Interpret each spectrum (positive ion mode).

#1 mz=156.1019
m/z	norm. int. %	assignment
47.959	18
53.939	30
65.001	18
69.034	43	C4H5O+ loss of C4H9NO
71.049	18	C4H7O+ loss of C4H7NO
86.060	89	C4H8NO+ loss of C4H6O
112.977	17
115.964	18
156.102	100	C8H14NO2+ (precursor)
-> C8H14NO2+; most likely C8H13NO2 as [M+H]+. No structure assigned.

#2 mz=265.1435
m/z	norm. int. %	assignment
105.070	100	C8H9+ loss of C7H12O4
121.065	63	C8H9O+ loss of C7H12O3
175.076	79	C11H11O2+ loss of C4H10O2
201.127	79	C14H17O+ loss of CH2O2 + H2O
-> C15H21O4+; most likely C15H20O4 as [M+H]+. No structure assigned.
Structure candidates for C15H20O4 [M+H]+, most likely first: C=C1C(=O)OC2C1CCC(C)C1CC(O)C(=O)C12C: 7%; Heliespirone C, C=CC1CC(C(C)(C)O)OC12CC(=O)C(C)=CC2=O: 3%; CC1=C2CCC(C)C3(O)CCC(=O)C3(C)C2OC1=O: 3%; something else: 87%

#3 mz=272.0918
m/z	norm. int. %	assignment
116.049	5	C8H6N+ loss of C7H8O4
120.884	4
134.061	7	C8H8NO+ loss of C7H6O3
135.044	9	C8H7O2+ loss of C7H7NO2
162.055	15	C9H8NO2+ loss of C6H6O2
193.144	5
272.092	100	C15H14NO4+ (precursor)
-> Ion formula probably C15H14NO4+.

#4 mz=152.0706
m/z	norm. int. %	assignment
46.891	21
60.590	21
63.103	21
107.049	100	C7H7O+ loss of CH3NO
108.257	24
135.044	46	C8H7O2+ loss of NH3
152.071	100	C8H10NO2+ (precursor)
-> The ion is C8H10NO2+. May be an in-source fragment.

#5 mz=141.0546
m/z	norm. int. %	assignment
45.053	6
55.018	11	C3H3O+ loss of C4H6O2
56.942	12
64.064	6
97.065	19	C6H9O+ loss of CO2
113.964	17
126.031	54	C6H6O3+•
141.055	100	C7H9O3+ (precursor)
-> C7H9O3+; most likely C7H8O3 as [M+H]+. No structure assigned.
Structure candidates for C7H8O3 [M+H]+, most likely first: Ethyl maltol, CCc1occc(=O)c1O: 16%; 3-Methoxy-2-methyl-4H-pyran-4-one, COc1c(C)occc1=O: 14%; 2-methoxyresorcinol, COc1c(O)cccc1O: 7%; 3-ethyl-5-hydroxypyran-4-one, CCc1cocc(O)c1=O: 6%; something else: 57%

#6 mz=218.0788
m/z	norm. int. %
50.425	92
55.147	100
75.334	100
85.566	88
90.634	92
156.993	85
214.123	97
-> The ion is C10H13NNaO3+. Another ion of the same compound would help confirm this. Much of the strong signal is not assigned to this ion.

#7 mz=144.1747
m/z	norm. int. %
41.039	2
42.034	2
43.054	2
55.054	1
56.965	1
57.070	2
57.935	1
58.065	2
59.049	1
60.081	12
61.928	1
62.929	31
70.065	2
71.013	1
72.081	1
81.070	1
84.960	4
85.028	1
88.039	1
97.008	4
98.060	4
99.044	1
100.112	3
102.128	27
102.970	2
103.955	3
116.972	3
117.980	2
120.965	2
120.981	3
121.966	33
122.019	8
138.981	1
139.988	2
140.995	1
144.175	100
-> C9H22N+; most likely C9H21N as [M+H]+. No structure assigned.

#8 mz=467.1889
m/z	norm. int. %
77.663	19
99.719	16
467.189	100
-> The ion is C21H32NaO10+. Another ion of the same compound would help confirm this.

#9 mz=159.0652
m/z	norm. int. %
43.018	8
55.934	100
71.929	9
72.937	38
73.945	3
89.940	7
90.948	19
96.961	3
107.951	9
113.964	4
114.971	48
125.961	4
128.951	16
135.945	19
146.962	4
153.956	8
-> Reads as inorganic or metal-containing ion.

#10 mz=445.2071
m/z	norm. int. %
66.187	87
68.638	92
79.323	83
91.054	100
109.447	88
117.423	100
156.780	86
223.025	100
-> The ion is C21H33O10+. Another ion of the same compound would help confirm this. Much of the strong signal is not assigned to this ion.

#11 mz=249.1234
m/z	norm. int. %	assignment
134.062	10
146.060	27	C9H8NO+ loss of C4H9NO2
148.040	29	C8H6NO2+ loss of C5H11NO
148.076	19	C9H10NO+ loss of C4H7NO2
158.060	22	C10H8NO+ loss of C3H9NO2
176.071	92	C10H10NO2+ loss of C3H7NO
189.102	100	C11H13N2O+ loss of C2H4O2
207.114	40	C11H15N2O2+ loss of C2H2O
231.113	10	C13H15N2O2+ loss of H2O
249.123	11	C13H17N2O3+ (precursor)
-> C13H17N2O3+; most likely C13H16N2O3 as [M+H]+. No structure assigned.

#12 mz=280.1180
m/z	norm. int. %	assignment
94.376	33
101.023	28	C4H5O3+ loss of C10H13NO2
172.343	29
192.066	100	C10H10NO3+ loss of C4H8O2
243.629	28
244.145	29
-> C14H18NO5+; most likely C14H17NO5 as [M+H]+. No structure assigned.

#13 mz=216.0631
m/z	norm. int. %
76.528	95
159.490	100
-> The ion is C10H11NNaO3+. Another ion of the same compound would help confirm this. Much of the strong signal is not assigned to this ion.

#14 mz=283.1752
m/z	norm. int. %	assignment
57.327	17
61.422	18
63.545	18
77.843	19
82.385	20
89.060	100	C4H9O2+ loss of C8H18O5
115.524	19
133.086	25	C6H13O3+ loss of C6H14O4
-> Hexaethylene glycol, OCCOCCOCCOCCOCCOCCO; C12H26O7, [M+H]+. No standard was run. Class: Organooxygen compounds.
Structure candidates for C12H26O7 [M+H]+, most likely first: Hexaethylene glycol, OCCOCCOCCOCCOCCOCCO: 94%; something else: 6%

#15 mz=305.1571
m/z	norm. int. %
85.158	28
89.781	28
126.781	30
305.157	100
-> The ion is C12H26NaO7+. Another ion of the same compound would help confirm this.

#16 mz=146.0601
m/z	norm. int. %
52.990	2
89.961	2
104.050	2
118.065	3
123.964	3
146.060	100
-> The ion is C9H8NO+.
